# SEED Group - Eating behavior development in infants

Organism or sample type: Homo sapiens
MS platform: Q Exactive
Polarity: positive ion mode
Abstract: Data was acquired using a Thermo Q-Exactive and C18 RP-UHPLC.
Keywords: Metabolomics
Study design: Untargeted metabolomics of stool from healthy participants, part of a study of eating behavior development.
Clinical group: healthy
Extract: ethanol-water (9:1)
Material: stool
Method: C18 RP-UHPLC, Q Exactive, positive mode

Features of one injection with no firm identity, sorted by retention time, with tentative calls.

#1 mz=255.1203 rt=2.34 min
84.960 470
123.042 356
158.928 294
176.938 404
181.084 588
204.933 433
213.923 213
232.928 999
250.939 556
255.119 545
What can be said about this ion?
Reads as inorganic or metal-containing ion.

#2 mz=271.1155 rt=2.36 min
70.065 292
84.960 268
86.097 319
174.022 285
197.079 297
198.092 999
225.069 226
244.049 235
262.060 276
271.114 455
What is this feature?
Reads as inorganic or metal-containing ion. This scan alone may not settle the call.

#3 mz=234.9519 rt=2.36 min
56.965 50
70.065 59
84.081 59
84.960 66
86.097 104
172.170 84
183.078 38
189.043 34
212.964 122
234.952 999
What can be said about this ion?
Not annotated.
